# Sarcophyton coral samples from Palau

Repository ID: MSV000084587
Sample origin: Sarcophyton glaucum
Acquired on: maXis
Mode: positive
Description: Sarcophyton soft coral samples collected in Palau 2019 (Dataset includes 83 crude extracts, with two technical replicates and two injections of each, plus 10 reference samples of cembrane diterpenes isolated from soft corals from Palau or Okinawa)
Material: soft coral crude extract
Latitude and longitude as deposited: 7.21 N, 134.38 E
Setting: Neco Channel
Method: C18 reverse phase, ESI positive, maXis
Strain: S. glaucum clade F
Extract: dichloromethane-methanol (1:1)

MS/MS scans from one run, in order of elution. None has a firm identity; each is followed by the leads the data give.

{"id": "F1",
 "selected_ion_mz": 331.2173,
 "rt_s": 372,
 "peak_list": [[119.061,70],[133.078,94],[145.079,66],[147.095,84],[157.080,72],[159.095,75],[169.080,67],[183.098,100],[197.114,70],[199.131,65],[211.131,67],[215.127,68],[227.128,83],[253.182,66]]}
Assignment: By mass alone: 119.061 C7H7N2+.

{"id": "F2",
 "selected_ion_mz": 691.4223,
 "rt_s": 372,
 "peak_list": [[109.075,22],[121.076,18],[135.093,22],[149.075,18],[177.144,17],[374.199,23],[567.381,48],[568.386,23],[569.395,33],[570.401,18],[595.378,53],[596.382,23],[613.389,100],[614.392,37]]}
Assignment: By mass alone: 121.076 C7H9N2+.

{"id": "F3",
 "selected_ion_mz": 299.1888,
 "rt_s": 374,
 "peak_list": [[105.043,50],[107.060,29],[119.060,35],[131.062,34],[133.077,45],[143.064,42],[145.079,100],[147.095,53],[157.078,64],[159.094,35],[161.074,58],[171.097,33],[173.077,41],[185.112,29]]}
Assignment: By mass alone: 133.077 C8H9N2+, 107.060 C6H7N2+.

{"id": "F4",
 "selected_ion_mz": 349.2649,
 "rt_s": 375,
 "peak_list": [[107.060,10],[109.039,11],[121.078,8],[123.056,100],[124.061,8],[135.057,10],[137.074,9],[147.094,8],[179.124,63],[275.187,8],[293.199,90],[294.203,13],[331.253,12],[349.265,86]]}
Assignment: Precursor loses H2O to 331.253. By mass alone: 123.056 C6H7N2O+, 109.039 C5H5N2O+.

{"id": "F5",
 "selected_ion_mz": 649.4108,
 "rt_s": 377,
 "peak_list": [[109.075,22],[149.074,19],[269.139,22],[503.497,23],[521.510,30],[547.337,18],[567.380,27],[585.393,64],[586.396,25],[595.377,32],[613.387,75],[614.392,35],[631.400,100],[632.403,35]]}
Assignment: Ion formula probably C40H57O7+.

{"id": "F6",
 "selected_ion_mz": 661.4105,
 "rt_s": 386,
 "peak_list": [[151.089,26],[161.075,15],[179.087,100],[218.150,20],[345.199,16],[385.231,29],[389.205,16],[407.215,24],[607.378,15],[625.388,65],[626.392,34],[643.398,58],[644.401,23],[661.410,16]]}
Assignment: Precursor loses H2O to 643.398, 2 H2O to 625.388, 3 H2O to 607.378.

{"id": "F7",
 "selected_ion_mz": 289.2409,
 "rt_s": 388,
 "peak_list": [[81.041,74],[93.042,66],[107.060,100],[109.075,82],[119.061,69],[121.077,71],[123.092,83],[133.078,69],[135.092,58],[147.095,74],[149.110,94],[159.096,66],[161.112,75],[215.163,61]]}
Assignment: By mass alone: 123.092 C7H11N2+, 119.061 C7H7N2+.

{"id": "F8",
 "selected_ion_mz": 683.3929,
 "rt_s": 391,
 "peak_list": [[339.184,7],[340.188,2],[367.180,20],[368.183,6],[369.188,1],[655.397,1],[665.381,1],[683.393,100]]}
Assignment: Tentative formulas, best first: C38H55N2O9+ 0.35.

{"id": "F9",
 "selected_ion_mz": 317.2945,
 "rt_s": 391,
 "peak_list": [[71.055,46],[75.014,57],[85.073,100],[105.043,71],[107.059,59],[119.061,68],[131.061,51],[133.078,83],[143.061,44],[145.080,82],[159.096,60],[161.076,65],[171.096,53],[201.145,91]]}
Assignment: By mass alone: 119.061 C7H7N2+.

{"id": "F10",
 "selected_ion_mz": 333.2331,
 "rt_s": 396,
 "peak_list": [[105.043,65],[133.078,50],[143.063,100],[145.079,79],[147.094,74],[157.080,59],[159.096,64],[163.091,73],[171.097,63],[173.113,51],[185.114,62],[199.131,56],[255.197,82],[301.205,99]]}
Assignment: No confident match or formula.

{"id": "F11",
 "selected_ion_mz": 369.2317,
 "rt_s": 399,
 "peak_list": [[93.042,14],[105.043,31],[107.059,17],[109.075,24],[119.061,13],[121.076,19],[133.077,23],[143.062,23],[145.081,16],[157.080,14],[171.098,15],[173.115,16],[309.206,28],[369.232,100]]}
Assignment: By mass alone: 121.076 C7H9N2+.

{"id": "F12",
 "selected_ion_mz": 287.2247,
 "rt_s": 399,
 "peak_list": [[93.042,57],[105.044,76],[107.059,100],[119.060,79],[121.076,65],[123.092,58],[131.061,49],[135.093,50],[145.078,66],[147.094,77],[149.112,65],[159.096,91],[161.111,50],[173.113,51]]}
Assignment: By mass alone: 121.076 C7H9N2+, 119.060 C7H7N2+.

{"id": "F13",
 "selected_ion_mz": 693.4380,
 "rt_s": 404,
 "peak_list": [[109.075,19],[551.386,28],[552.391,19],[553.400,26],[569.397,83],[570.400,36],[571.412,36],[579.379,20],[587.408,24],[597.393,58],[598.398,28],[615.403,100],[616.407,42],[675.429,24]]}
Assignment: Fragments: 615.403 C40H55O5+, 597.393 C40H53O4+, 569.397 C39H53O3+. Ion formula probably C42H61O8+.

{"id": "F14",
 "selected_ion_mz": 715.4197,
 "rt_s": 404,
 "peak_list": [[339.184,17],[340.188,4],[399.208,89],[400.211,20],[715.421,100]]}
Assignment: Ion formula probably C42H60NaO8+. Another ion of the same compound would help confirm this.

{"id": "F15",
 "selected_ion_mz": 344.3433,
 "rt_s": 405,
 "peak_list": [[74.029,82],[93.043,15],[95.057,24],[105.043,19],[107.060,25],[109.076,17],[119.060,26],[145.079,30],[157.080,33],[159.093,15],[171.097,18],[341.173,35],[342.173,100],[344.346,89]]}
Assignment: By mass alone: 119.060 C7H7N2+, 109.076 C6H9N2+.
